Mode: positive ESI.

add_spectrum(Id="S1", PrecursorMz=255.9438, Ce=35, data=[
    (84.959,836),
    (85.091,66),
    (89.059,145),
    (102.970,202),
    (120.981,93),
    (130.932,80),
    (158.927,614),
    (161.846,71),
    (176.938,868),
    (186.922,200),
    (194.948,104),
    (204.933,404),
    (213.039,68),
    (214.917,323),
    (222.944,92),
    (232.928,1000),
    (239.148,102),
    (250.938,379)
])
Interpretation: Likely inorganic or metal-containing ion. Estimated probability 0.80. Retention 895 s.

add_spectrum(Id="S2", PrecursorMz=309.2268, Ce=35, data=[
    (59.049,1000,"C3H7O+"),
    (69.881,185),
    (148.838,208),
    (167.912,197)
])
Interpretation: [M+H]+ of C15H32O6; best candidate, uncertain: PPG (5), CC(O)COC(C)COC(C)COC(C)COC(C)CO. Estimated probability 0.59. Retention 895 s.
Ranked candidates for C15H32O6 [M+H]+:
  PPG (5), CC(O)COC(C)COC(C)COC(C)COC(C)CO, p=0.59
  not listed, p=0.41

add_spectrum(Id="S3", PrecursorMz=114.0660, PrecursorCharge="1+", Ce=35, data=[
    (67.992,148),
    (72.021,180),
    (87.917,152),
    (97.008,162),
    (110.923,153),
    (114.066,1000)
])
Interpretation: Ion formula C4H8N3O+; adduct and structure open. This scan alone may not settle the call. Retention 895 s.

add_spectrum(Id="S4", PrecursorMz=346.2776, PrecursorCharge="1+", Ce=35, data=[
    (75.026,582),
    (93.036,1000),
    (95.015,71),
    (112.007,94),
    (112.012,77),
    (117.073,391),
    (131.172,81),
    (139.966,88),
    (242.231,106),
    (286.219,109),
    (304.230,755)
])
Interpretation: Neutral losses: C3H6 to 304.230. Tentative formulas, best first: C19H40NO2S+ (score 0.35, explains 72%). Retention 895 s.

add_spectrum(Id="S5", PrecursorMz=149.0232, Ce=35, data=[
    (65.038,790,"C5H5+ (loss of C3O3)"),
    (79.058,276),
    (105.033,583,"C7H5O+ (loss of CO2)"),
    (108.044,389),
    (111.044,205),
    (121.028,433,"C7H5O2+ (loss of CO)"),
    (126.055,792),
    (149.023,1000,"C8H5O3+ precursor")
])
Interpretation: Ion formula C8H5O3+; adduct and structure open. Estimated probability 1.00. Retention 896 s.

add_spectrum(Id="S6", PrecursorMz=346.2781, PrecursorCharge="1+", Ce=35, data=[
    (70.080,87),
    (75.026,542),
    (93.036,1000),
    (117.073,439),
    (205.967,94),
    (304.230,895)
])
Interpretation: Neutral losses: C3H6 to 304.230. Tentative formulas, best first: C19H40NO2S+ (score 0.30, explains 85%). Retention 892 s.

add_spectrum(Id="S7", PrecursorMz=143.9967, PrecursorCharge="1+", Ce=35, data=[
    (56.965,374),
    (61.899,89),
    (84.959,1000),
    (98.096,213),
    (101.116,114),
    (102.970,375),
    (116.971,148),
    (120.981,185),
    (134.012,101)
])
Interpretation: Likely inorganic or metal-containing ion. Estimated probability 0.80. Retention 895 s.

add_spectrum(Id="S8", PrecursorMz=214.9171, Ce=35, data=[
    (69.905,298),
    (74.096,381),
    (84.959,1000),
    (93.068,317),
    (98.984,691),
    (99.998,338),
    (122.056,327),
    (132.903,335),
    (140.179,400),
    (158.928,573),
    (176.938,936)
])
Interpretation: Likely inorganic or metal-containing ion. Estimated probability 0.80. Retention 892 s.

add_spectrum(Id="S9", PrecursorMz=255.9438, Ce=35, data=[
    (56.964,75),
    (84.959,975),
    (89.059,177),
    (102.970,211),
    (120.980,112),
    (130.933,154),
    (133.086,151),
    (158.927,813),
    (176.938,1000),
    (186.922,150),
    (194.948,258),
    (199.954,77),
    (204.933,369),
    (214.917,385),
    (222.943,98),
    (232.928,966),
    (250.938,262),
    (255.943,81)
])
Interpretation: Likely inorganic or metal-containing ion. Estimated probability 0.80. Retention 892 s.

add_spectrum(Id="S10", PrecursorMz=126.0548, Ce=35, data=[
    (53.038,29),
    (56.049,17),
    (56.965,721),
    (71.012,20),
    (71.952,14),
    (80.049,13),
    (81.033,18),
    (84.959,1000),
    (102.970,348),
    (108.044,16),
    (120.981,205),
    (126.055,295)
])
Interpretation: Ion formula C6H8NO2+; adduct and structure open. Some main peaks are unassigned, so the spectrum may be mixed. The spectrum may be mixed. Retention 893 s.

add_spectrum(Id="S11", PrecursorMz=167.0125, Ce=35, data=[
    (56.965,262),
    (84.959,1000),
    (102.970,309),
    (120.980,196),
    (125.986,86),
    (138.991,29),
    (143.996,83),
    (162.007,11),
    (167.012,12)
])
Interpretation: Likely inorganic or metal-containing ion. Estimated probability 0.80. Retention 894 s.

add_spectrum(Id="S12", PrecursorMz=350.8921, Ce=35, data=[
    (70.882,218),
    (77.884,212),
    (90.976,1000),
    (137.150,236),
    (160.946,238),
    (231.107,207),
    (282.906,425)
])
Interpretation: Likely inorganic or metal-containing ion. Estimated probability 0.65. Retention 891 s.

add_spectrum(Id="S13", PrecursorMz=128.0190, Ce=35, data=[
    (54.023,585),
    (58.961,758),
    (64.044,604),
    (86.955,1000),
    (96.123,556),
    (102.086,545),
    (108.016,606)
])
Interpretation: Likely inorganic or metal-containing ion. This scan alone may not settle the call. Estimated probability 0.74. Retention 891 s.

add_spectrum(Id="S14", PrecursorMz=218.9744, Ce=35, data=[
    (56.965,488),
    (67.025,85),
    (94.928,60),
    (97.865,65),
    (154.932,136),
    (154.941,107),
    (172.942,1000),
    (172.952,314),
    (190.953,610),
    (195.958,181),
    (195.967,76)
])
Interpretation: Likely inorganic or metal-containing ion. Estimated probability 0.80. Retention 894 s.

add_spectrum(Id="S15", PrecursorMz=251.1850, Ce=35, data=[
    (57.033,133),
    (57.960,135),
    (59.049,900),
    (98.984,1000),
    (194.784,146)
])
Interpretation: Best ion formula, uncertain: C12H27O5+. Some main peaks are unassigned, so the spectrum may be mixed. The spectrum may be mixed. Retention 894 s.

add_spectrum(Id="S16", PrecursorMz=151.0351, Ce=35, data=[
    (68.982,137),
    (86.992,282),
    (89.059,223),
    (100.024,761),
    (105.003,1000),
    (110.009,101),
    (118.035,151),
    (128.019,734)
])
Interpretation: Likely magnesium adduct ion: MgC5H7N2O2+. Estimated probability 0.79. The spectrum may be mixed. Retention 895 s.

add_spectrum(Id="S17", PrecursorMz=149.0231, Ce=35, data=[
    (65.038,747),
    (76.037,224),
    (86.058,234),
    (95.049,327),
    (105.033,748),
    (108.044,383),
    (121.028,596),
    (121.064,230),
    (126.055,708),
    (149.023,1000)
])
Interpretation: Ion formula C8H5O3+; adduct and structure open. Retention 892 s.

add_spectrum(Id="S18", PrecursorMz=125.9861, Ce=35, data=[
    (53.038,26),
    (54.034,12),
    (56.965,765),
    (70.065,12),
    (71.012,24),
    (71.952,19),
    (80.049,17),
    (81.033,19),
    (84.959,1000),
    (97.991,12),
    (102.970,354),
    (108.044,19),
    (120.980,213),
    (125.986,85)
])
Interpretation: Likely calcium adduct ion: CaC3H4NO2+. Estimated probability 0.65. Retention 893 s.

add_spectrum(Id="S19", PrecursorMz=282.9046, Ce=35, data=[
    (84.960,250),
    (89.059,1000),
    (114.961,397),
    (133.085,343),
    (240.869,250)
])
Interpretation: Likely inorganic or metal-containing ion. This scan alone may not settle the call. Estimated probability 0.78. The spectrum may be mixed. Retention 891 s.

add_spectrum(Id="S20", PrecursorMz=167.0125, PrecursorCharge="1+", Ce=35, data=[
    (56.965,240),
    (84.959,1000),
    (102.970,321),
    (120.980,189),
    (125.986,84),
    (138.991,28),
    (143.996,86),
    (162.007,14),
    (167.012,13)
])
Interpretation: Likely inorganic or metal-containing ion. Estimated probability 0.80. Retention 891 s.

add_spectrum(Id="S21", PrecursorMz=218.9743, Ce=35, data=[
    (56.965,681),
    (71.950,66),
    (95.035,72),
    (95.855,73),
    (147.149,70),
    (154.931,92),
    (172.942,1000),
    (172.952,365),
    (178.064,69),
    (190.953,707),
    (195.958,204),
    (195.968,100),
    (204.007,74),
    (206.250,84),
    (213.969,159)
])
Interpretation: Likely inorganic or metal-containing ion. Estimated probability 0.80. Retention 890 s.

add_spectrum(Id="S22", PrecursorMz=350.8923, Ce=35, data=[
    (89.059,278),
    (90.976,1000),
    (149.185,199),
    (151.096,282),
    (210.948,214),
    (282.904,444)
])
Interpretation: Likely inorganic or metal-containing ion. Estimated probability 0.80. Retention 894 s.

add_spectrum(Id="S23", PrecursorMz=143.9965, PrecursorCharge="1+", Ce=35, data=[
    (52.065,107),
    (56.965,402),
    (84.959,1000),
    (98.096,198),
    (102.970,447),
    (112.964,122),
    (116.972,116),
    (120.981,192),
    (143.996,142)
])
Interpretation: Likely inorganic or metal-containing ion. Estimated probability 0.80. Retention 892 s.

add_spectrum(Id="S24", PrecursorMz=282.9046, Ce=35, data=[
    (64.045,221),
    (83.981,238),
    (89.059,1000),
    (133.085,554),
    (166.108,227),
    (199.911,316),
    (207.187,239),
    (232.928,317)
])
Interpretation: Likely inorganic or metal-containing ion. This scan alone may not settle the call. Estimated probability 0.78. The spectrum may be mixed. Retention 894 s.

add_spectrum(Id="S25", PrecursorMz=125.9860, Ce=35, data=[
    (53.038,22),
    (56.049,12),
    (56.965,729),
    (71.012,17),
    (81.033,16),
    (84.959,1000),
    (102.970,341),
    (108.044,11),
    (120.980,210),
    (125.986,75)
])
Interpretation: Likely calcium adduct ion: CaC3H4NO2+. Estimated probability 0.65. Retention 890 s.

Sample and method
Acquired on: Obitrap ID-X Tribrid
Run type: blank
Method: HILIC, positive ESI, metabolomics
Title: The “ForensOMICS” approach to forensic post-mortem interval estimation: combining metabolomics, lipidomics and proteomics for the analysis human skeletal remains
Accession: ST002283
